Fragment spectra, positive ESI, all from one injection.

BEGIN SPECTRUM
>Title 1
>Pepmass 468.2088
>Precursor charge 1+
70.0658; 302 = C4H8N+
72.0814; 121 = C4H10N+
84.0450; 81 = C4H6NO+
84.0812; 323 = C5H10N+
86.0968; 387 = C5H12N+
110.0717; 232 = C5H8N3+
116.0708; 199 = C5H10NO2+
129.1020; 79 = C6H13N2O+
130.0866; 136 = C6H12NO2+
168.0766; 826 = C7H10N3O2+
196.0716; 1000 = C8H10N3O3+
212.1035; 98 = C9H14N3O3+
240.0983; 81 = C10H14N3O4+
309.1555; 247
END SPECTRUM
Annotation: Likely formula C20H29N5O8 ([M+H]+, ion C20H30N5O8+). tR 2.3 min.

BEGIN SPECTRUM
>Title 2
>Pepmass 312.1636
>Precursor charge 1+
55.0550; 117 = C4H7+
70.0658; 95 = C4H8N+
84.0813; 216 = C5H10N+
86.0970; 88 = C5H12N+
101.0601; 143 = C5H9O2+
112.0396; 61 = C5H6NO2+
116.0705; 60 = C5H10NO2+
136.0393; 397 = C7H6NO2+
193.0974; 273
194.1002; 73
211.1077; 335
212.1115; 68
293.1505; 120
312.1631; 1000 = precursor
END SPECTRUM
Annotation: Best ion formula, uncertain: C16H26NO3S+. tR 2.3 min.

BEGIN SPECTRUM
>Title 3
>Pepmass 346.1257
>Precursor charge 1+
70.0658; 381 = C4H8N+
72.0814; 387 = C4H10N+
84.0449; 167 = C4H6NO+
84.0812; 503 = C5H10N+
86.0970; 421 = C5H12N+
110.0717; 251
116.0708; 165 = C5H10NO2+
132.1017; 133 = C6H14NO2+
149.0208; 493 = C6H6NaO3+
156.0767; 145
187.1077; 196
220.0943; 1000 = C10H15NNaO3+
329.1138; 139
346.1274; 595 = precursor
END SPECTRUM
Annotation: Likely formula C16H21NO6 ([M+Na]+, ion C16H21NNaO6+). This ion alone may not settle the call. tR 2.3 min.

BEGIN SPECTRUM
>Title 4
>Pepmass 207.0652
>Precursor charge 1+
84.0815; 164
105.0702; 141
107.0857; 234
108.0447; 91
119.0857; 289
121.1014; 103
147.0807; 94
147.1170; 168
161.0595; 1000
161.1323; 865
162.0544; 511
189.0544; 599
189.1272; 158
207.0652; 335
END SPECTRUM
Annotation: Neutral losses: H2O to 189.0544, CH2O2 to 161.0595. Low-mass fragments fit 119.0857 C9H11+, 105.0702 C8H9+. Formula: undetermined. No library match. tR 2.3 min.

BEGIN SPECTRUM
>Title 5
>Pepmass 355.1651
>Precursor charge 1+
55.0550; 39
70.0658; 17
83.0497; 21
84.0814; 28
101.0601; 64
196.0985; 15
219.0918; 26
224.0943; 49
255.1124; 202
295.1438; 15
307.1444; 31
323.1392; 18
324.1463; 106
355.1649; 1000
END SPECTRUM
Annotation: Ranked ion formulas (unconfirmed): C20H23N2O4+, score 0.88. The first would be C20H22N2O4 as [M+H]+. Assuming C20H23N2O4+: peaks explained: 323.1392 C19H19N2O3+, 307.1444 C19H19N2O2+, 295.1438 C18H19N2O2+, 255.1124 C15H15N2O2+, 219.0918 C15H11N2+, 101.0601 C5H9O2+, 84.0814 C5H10N+, 83.0497 C5H7O+, 70.0658 C4H8N+, 55.0550 C4H7+. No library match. tR 2.3 min.

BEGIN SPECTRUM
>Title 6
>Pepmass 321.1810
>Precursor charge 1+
55.0550; 39 = C4H7+
70.0658; 50 = C4H8N+
72.0812; 15 = C4H10N+
83.0496; 26 = C5H7O+
84.0814; 66 = C5H10N+
86.0969; 40 = C5H12N+
98.0604; 26 = C5H8NO+
101.0601; 50 = C5H9O2+
116.0707; 31 = C5H10NO2+
126.0547; 18 = C6H8NO2+
128.1068; 18 = C7H14NO+
221.1282; 234 = C12H17N2O2+
222.1310; 14
321.1805; 1000 = precursor
END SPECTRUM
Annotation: Best ion formula, uncertain: C17H25N2O4+. This scan alone may not settle the call. tR 2.3 min.

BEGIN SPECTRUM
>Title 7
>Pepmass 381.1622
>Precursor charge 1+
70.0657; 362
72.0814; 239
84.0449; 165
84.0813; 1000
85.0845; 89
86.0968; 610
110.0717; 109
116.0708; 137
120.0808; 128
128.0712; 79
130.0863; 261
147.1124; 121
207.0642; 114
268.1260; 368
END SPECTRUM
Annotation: Low-mass fragments fit 147.1124 C6H15N2O2+, 128.0712 C6H10NO2+, 120.0808 C8H10N+, 116.0708 C5H10NO2+, 86.0968 C5H12N+, 84.0813 C5H10N+, 84.0449 C4H6NO+, 72.0814 C4H10N+, 70.0657 C4H8N+. Possible markers: 86.0968 (leucine or isoleucine immonium), 84.0813 (lysine or pipecolate immonium), 84.0449 (glutamate or glutamine fragment). Ranked ion formulas (unconfirmed): C22H25N2O2S+, score 0.38. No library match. tR 2.3 min.

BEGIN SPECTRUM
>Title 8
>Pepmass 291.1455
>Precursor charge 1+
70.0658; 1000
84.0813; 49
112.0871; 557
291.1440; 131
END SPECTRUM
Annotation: Low-mass fragments fit 112.0871 C5H10N3+, 70.0658 C4H8N+. Possible markers: 70.0658 (proline immonium). Ranked ion formulas (unconfirmed): C14H19N4O3+, score 0.38. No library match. tR 2.3 min.

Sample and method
Source: Rattus norvegicus
Mass spectrometer: Q Exactive
Study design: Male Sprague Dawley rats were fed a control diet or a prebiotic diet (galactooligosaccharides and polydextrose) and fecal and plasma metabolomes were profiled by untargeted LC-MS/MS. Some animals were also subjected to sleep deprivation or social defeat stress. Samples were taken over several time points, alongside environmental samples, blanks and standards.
This injection: method: C18 reverse phase, positive mode, Q Exactive; strain: Sprague Dawley; latitude and longitude as deposited: 42.06 N, 87.67 W; extract: methanol-water methanol-water (1:1); material: feces; treatment: control diet; time: time point 1
Title: ONR Primary - Stool and Plasma
MassIVE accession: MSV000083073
